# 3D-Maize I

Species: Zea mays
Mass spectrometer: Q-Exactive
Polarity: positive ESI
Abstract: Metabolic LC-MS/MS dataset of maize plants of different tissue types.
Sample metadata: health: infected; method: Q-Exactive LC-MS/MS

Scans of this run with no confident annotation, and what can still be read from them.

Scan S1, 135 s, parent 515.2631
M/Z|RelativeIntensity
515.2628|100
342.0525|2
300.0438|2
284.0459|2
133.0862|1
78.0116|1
Ion formula C28H36N4NaO4+; adduct and structure open. This ion alone may not settle the call.

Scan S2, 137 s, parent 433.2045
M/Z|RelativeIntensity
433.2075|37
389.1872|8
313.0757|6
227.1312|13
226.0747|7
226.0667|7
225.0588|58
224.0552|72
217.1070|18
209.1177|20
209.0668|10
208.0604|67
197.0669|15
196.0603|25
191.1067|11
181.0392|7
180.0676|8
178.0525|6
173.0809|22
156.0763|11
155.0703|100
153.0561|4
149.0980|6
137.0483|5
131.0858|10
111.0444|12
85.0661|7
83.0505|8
Ion formula probably C20H33O10+. This scan alone may not settle the call.

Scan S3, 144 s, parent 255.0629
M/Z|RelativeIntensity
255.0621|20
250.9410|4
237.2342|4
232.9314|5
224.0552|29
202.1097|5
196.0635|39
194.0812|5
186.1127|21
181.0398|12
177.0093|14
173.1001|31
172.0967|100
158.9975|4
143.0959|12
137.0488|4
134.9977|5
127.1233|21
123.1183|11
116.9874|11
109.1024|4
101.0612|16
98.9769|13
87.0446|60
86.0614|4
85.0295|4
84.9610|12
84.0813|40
Low-mass fragments fit 87.0446 C4H7O2+, 84.0813 C5H10N+. Possible markers: 84.0813 (lysine or pipecolate immonium).

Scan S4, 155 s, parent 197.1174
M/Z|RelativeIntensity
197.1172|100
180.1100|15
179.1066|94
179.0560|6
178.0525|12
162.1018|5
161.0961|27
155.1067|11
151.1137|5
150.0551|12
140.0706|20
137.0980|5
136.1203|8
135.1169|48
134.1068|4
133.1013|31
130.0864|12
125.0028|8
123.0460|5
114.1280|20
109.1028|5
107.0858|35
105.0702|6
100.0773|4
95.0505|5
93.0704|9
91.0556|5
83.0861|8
Likely Loliolide, CC1(C)CC(O)CC2(C)OC(=O)C=C12 (C11H16O3, [M+H]+).
Fragment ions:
  83.0861 C6H11+
  93.0704 C7H9+
  105.0702 C8H9+ loss of C3H8O3
  107.0858 C8H11+ loss of C3H6O3
  133.1013 C10H13+ loss of CH2O2 + H2O
  135.1169 C10H15+ loss of CH2O3
  155.1067 C9H15O2+ loss of C2H2O
  161.0961 C11H13O+ loss of 2 H2O
  179.1066 C11H15O2+ loss of H2O
  197.1172 C11H17O3+ (precursor)
Candidates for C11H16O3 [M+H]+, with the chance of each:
  81% Loliolide, CC1(C)CC(O)CC2(C)OC(=O)C=C12
  19% other

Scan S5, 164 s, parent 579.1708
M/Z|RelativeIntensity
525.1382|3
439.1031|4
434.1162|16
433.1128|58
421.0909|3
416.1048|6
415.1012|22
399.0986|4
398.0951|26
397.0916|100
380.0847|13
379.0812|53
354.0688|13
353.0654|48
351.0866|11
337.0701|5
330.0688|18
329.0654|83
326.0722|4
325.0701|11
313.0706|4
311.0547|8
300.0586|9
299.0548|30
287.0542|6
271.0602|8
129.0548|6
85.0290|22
[M+H]+ of C27H30O14; a weak lead is CC1OC(OC2C(c3c(O)cc4oc(-c5ccc(O)c(O)c5)cc(=O)c4c3O)OC(C)C(O)C2O)C(O)C(O)C1O or something close to it. Likely class: Flavonoids.
Fragment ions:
  85.0290 C4H5O2+
  129.0548 C6H9O3+
  271.0602 C15H11O5+
  299.0548 C16H11O6+
  311.0547 C17H11O6+
  313.0706 C17H13O6+
  325.0701 C18H13O6+
  329.0654 C17H13O7+
  337.0701 C19H13O6+
  351.0866 C20H15O6+
  353.0654 C19H13O7+
  397.0916 C21H17O8+
  433.1128 C21H21O10+
Candidates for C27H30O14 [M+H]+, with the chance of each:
  10% CC1OC(OC2C(c3c(O)cc4oc(-c5ccc(O)c(O)c5)cc(=O)c4c3O)OC(C)C(O)C2O)C(O)C(O)C1O
  90% other

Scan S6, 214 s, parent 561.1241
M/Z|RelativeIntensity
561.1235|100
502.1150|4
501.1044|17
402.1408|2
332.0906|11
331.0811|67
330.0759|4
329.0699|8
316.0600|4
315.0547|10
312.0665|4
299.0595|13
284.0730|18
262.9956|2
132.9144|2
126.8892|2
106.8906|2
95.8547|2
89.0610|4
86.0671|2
Losses from the precursor: C2H4O2 to 501.1044. Candidate ion formulas, none certain: C24H27ClN2NaO10+, score 0.08.

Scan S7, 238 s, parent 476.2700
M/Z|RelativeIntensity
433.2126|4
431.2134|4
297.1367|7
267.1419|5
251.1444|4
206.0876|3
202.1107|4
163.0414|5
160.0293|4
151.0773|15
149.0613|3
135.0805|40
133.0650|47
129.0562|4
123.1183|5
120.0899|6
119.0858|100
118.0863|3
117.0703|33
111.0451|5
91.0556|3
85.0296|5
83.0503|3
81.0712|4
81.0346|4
Low-mass fragments fit 119.0858 C9H11+, 117.0703 C9H9+.

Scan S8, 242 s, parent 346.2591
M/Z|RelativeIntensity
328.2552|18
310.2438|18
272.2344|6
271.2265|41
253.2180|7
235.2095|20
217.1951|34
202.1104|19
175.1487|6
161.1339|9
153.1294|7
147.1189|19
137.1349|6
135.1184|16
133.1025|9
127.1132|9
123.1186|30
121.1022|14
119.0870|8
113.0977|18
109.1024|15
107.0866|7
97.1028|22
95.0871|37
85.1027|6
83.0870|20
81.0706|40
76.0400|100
Low-mass fragments fit 121.1022 C9H13+, 81.0706 C6H9+, 76.0400 C2H6NO2+. Candidate ion formulas, none certain: C18H36NO5+, score 0.24.

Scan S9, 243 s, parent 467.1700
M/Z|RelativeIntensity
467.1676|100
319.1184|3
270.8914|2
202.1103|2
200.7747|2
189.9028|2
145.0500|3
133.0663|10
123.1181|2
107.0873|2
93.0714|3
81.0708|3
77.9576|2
Ion formula C24H28NaO8+; adduct and structure open. This ion alone may not settle the call.

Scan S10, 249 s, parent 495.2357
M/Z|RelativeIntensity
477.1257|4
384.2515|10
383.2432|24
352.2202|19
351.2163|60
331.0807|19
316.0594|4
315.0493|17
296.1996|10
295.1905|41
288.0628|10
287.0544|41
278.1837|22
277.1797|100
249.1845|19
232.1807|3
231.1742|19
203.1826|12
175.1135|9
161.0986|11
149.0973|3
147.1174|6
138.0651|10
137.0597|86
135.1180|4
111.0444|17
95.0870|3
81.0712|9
Low-mass fragments fit 147.1174 C11H15+, 111.0444 C6H7O2+.

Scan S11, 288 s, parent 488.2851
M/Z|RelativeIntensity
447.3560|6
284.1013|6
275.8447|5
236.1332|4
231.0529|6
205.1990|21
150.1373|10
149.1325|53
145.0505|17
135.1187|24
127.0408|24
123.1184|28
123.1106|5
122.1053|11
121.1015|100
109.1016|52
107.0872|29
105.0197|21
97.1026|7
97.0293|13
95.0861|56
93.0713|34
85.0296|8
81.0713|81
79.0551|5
Low-mass fragments fit 149.1325 C11H17+, 121.1015 C9H13+, 109.1016 C8H13+, 97.0293 C5H5O2+, 95.0861 C7H11+.

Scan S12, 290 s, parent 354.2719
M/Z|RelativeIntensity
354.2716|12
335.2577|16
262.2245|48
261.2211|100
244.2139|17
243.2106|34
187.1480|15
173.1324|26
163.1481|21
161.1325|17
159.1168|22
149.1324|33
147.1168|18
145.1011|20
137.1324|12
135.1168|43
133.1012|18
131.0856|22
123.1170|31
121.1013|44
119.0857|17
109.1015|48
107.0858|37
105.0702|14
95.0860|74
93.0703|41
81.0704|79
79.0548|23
Ion formula probably C21H37O4+. What was isolated is the M+1 isotope of that ion.

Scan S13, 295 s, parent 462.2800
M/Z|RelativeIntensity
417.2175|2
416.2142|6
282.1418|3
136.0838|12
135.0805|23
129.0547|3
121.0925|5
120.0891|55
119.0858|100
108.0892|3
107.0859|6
Low-mass fragments fit 119.0858 C9H11+, 107.0859 C8H11+.

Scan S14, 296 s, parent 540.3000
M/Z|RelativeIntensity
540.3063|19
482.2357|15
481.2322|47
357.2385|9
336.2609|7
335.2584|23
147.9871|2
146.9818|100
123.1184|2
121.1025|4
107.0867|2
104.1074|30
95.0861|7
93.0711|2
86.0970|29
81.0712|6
Low-mass fragments fit 104.1074 C5H14NO+, 95.0861 C7H11+, 86.0970 C5H12N+. Possible markers: 104.1074 (choline).

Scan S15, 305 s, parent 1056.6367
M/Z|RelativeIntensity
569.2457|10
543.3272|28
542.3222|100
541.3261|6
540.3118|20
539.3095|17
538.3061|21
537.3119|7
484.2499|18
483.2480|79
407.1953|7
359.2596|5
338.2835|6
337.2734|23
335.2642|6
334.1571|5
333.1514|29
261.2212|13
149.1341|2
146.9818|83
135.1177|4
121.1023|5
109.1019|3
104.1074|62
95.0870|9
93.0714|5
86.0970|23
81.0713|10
Low-mass fragments fit 104.1074 C5H14NO+, 86.0970 C5H12N+. Possible markers: 104.1074 (choline).

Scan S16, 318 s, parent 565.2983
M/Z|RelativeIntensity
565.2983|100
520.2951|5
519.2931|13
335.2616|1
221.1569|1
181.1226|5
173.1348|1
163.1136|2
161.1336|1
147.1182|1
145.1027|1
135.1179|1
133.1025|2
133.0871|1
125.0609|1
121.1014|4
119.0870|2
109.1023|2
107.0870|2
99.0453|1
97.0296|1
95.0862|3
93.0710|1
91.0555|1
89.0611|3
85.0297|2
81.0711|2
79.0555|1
Losses from the precursor: CH2O2 to 519.2931. Low-mass fragments fit 161.1336 C12H17+, 135.1179 C10H15+, 121.1014 C9H13+, 95.0862 C7H11+.

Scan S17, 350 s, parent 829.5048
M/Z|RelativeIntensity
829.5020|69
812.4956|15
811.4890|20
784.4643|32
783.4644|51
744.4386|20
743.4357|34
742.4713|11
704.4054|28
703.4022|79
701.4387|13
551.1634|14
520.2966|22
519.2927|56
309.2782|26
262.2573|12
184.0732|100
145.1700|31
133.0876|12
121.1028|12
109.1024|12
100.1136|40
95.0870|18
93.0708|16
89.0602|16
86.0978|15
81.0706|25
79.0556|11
Losses from the precursor: C2H6O to 783.4644. Low-mass fragments fit 145.1700 C8H21N2+, 93.0708 C7H9+, 89.0602 C4H9O2+, 81.0706 C6H9+. Possible markers: 89.0602 (polyethylene glycol unit).

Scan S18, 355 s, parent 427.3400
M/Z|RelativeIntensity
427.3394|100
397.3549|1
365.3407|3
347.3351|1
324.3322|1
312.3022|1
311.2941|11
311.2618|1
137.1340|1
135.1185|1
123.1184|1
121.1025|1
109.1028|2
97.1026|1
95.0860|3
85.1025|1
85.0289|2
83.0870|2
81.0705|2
C23H48NaO5+; most likely C23H48O5 as [M+Na]+. No structure assigned. Likely class: Organooxygen compounds. This ion alone may not settle the call.
Fragment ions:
  81.0705 C6H9+
  85.0289 C4H5O2+
  95.0860 C7H11+
  311.2941 C20H39O2+
  365.3407 C22H46NaO2+ loss of CH2O3
  427.3394 C23H48NaO5+ (precursor)

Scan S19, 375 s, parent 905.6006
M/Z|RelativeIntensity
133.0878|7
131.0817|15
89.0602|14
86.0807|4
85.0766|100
Low-mass fragments fit 131.0817 C5H11N2O2+, 89.0602 C4H9O2+, 85.0766 C4H9N2+.
